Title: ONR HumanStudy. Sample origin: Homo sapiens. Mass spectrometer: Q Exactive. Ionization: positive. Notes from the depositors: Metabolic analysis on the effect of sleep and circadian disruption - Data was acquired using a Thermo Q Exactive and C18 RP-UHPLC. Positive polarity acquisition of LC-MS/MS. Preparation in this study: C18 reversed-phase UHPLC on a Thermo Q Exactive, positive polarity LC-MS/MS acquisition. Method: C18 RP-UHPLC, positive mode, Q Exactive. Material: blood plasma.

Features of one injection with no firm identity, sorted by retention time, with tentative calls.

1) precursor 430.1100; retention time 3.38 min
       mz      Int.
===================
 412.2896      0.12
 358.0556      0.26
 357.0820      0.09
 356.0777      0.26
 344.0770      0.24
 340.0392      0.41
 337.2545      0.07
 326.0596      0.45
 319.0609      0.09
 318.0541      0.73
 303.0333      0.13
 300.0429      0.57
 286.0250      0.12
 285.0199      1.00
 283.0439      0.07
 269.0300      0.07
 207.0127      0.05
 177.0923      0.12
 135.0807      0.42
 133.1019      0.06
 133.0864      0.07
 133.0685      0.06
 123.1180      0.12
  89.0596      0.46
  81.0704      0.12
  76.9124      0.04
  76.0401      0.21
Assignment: Low-mass fragments fit 133.1019 C10H13+, 123.1180 C9H15+, 89.0596 C4H9O2+, 81.0704 C6H9+, 76.0401 C2H6NO2+. No confident formula. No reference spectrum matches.

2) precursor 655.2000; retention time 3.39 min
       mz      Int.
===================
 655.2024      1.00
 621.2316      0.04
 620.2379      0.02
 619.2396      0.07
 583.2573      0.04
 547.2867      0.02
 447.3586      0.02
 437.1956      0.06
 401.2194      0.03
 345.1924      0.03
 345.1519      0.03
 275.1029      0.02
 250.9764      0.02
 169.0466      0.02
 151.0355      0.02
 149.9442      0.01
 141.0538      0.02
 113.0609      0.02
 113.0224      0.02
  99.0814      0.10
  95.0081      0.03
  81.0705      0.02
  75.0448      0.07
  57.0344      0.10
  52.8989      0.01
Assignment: Tentative composition C31H36NaO14+.
Peak assignments: 57.0344 C3H5O+; 75.0448 C3H7O2+; 81.0705 C6H9+; 99.0814 C6H11O+; 113.0224 C5H5O3+; 113.0609 C6H9O2+; 141.0538 C7H9O3+; 151.0355 C6H8NaO3+; 169.0466 C6H10NaO4+; 275.1029 C17H16NaO2+; 345.1924 C17H29O7+; 655.2024 C31H36NaO14+ (precursor)

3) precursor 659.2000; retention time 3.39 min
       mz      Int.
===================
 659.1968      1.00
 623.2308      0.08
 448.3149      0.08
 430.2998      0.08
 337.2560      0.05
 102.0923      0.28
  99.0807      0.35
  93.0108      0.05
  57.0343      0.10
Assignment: Low-mass fragments fit 102.0923 C5H12NO+, 57.0343 C3H5O+. No confident formula. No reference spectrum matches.

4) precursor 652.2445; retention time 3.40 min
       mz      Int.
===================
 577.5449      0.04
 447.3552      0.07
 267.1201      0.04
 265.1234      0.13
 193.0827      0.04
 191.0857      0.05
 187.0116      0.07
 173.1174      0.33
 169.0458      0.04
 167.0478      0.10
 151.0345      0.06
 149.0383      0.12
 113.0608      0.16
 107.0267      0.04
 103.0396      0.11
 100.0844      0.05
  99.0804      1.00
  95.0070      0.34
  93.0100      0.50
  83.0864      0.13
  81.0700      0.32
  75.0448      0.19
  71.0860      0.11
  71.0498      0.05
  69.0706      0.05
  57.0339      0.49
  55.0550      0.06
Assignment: Low-mass fragments fit 113.0608 C6H9O2+, 103.0396 C4H7O3+, 83.0864 C6H11+, 81.0700 C6H9+, 75.0448 C3H7O2+, 71.0860 C5H11+, 71.0498 C4H7O+, 57.0339 C3H5O+, 55.0550 C4H7+. No confident formula. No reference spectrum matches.

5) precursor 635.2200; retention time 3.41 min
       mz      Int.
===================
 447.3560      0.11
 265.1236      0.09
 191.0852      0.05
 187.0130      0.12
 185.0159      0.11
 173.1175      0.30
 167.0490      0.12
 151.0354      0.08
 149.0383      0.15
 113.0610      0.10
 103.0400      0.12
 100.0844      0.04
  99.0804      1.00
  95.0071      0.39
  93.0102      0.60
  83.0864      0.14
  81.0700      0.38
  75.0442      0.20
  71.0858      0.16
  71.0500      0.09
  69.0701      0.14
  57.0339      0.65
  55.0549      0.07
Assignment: Low-mass fragments fit 113.0610 C6H9O2+, 83.0864 C6H11+, 81.0700 C6H9+, 75.0442 C3H7O2+, 71.0858 C5H11+, 71.0500 C4H7O+, 69.0701 C5H9+, 57.0339 C3H5O+, 55.0549 C4H7+. No confident formula. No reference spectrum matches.

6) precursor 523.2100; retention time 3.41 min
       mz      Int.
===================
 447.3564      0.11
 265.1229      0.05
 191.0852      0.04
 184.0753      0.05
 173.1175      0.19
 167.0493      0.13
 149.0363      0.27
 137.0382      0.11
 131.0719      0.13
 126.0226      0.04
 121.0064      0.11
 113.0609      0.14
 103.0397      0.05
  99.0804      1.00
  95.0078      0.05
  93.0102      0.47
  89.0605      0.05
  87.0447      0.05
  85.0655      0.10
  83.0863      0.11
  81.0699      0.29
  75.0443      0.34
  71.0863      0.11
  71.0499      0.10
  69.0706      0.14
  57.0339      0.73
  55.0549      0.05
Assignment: Low-mass fragments fit 113.0609 C6H9O2+, 87.0447 C4H7O2+, 85.0655 C5H9O+, 83.0863 C6H11+, 81.0699 C6H9+, 75.0443 C3H7O2+, 71.0863 C5H11+, 71.0499 C4H7O+, 69.0706 C5H9+, 57.0339 C3H5O+, 55.0549 C4H7+. No confident formula. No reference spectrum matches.

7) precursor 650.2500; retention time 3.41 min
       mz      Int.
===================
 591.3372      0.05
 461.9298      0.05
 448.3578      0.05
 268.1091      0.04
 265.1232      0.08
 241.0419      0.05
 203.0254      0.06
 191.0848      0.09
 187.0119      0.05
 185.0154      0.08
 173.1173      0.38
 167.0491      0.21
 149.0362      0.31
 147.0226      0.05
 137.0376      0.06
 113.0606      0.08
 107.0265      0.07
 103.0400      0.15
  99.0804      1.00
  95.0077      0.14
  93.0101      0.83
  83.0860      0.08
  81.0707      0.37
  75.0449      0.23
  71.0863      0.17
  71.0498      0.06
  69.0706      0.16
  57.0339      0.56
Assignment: Low-mass fragments fit 113.0606 C6H9O2+, 83.0860 C6H11+, 81.0707 C6H9+, 75.0449 C3H7O2+, 71.0863 C5H11+, 71.0498 C4H7O+, 69.0706 C5H9+, 57.0339 C3H5O+. No confident formula. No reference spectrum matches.

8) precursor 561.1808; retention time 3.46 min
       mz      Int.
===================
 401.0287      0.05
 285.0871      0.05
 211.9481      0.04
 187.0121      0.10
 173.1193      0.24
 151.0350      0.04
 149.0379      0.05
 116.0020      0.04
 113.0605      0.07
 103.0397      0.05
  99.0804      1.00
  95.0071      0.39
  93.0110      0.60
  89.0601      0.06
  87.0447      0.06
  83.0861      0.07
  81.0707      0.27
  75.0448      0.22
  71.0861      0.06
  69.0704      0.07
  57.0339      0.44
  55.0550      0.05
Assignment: Low-mass fragments fit 113.0605 C6H9O2+, 89.0601 C4H9O2+, 87.0447 C4H7O2+, 83.0861 C6H11+, 81.0707 C6H9+, 75.0448 C3H7O2+, 71.0861 C5H11+, 69.0704 C5H9+, 57.0339 C3H5O+. No confident formula. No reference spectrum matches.

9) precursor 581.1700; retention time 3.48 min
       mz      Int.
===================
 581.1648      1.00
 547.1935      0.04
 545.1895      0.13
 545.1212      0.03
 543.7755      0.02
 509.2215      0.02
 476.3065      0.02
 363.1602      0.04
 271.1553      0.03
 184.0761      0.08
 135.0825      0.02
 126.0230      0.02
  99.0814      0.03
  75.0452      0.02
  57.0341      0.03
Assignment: Low-mass fragments fit 99.0814 C6H11O+, 75.0452 C3H7O2+, 57.0341 C3H5O+. No confident formula. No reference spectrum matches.

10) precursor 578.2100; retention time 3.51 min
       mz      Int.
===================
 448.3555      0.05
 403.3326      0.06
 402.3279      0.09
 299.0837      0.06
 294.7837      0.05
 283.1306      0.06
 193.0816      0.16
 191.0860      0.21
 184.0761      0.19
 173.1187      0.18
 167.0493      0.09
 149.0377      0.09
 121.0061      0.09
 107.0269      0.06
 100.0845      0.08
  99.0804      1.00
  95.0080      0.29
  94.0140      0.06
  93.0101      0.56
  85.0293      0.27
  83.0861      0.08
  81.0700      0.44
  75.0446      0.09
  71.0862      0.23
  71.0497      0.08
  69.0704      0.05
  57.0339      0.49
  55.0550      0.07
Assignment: Low-mass fragments fit 85.0293 C4H5O2+, 83.0861 C6H11+, 81.0700 C6H9+, 75.0446 C3H7O2+, 71.0862 C5H11+, 69.0704 C5H9+, 57.0339 C3H5O+, 55.0550 C4H7+. No confident formula. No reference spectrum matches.

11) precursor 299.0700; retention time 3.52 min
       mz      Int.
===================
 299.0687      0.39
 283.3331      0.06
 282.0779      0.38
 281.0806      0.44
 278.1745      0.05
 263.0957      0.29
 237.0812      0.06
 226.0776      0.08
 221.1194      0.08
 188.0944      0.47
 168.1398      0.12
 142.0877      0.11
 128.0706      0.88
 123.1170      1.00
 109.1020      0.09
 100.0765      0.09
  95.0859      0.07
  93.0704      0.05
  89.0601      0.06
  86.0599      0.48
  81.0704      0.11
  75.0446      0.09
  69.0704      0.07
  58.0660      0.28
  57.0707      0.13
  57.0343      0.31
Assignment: Low-mass fragments fit 123.1170 C9H15+, 109.1020 C8H13+, 100.0765 C5H10NO+, 95.0859 C7H11+, 93.0704 C7H9+, 89.0601 C4H9O2+, 86.0599 C4H8NO+, 81.0704 C6H9+, 75.0446 C3H7O2+, 69.0704 C5H9+, 58.0660 C3H8N+, 57.0707 C4H9+, 57.0343 C3H5O+. Ranked ion formulas (unconfirmed): C12H15N2O5S+ 0.17. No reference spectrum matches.

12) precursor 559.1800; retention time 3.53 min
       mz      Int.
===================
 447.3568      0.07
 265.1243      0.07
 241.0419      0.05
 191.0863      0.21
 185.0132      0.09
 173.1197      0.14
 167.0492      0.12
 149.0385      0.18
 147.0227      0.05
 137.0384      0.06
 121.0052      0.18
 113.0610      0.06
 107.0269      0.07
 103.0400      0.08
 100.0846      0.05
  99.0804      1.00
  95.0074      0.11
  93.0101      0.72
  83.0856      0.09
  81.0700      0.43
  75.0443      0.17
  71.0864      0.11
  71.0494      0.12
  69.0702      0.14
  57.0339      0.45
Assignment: Low-mass fragments fit 113.0610 C6H9O2+, 83.0856 C6H11+, 81.0700 C6H9+, 75.0443 C3H7O2+, 71.0864 C5H11+, 69.0702 C5H9+, 57.0339 C3H5O+. No confident formula. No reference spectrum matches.

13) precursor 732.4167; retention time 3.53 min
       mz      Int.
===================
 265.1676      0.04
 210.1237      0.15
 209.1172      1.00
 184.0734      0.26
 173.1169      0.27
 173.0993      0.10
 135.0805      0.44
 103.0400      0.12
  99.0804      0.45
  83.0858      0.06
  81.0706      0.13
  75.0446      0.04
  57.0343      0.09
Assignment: Low-mass fragments fit 83.0858 C6H11+, 81.0706 C6H9+, 57.0343 C3H5O+. No confident formula. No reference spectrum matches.

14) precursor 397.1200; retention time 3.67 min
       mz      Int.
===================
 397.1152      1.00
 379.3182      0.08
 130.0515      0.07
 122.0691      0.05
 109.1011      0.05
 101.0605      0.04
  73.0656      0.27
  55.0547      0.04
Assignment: Low-mass fragments fit 109.1011 C8H13+, 101.0605 C5H9O2+, 73.0656 C4H9O+, 55.0547 C4H7+. Ranked ion formulas (unconfirmed): C21H21N2O4S+ 0.08. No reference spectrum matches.

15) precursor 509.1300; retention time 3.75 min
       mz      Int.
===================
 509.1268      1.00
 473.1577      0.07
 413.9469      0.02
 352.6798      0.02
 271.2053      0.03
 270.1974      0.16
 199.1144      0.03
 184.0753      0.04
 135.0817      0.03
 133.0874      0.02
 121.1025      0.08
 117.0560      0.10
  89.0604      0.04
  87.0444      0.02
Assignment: Low-mass fragments fit 135.0817 C9H11O+, 89.0604 C4H9O2+, 87.0444 C4H7O2+. No confident formula. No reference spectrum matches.

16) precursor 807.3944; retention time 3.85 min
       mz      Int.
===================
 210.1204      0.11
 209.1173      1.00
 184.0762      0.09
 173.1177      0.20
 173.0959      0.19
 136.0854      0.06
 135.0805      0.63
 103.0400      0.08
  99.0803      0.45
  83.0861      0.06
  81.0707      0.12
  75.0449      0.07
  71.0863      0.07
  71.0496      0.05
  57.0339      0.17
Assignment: Low-mass fragments fit 83.0861 C6H11+, 81.0707 C6H9+, 75.0449 C3H7O2+, 71.0863 C5H11+, 57.0339 C3H5O+. No confident formula. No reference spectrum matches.

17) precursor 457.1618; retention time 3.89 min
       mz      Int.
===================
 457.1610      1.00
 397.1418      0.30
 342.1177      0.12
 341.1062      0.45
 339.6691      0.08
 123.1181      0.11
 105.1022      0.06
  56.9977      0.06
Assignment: The ion is C23H30KO7+. Another ion of the same compound would help confirm this.

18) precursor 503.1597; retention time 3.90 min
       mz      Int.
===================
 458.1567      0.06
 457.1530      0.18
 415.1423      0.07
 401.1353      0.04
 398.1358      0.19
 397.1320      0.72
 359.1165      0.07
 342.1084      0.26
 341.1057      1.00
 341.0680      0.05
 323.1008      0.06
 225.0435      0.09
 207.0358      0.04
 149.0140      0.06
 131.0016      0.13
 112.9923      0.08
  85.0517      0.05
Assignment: Mass differences fit CH2O2 to 457.1530, C6H10O5 to 341.1057. Ranked ion formulas (unconfirmed): C23H27N4O7S+ 0.09. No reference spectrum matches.

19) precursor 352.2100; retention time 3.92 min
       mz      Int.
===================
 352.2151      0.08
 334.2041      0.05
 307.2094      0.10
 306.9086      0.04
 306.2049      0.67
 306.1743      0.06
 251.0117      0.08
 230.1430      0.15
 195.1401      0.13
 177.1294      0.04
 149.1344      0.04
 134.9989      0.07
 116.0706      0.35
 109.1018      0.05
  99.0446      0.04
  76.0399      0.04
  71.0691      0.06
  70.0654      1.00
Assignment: Mass differences fit CH2O2 to 306.2049. Low-mass fragments fit 116.0706 C5H10NO2+, 109.1018 C8H13+, 70.0654 C4H8N+. Ranked ion formulas (unconfirmed): C17H29F3NO3+ 0.10. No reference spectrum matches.
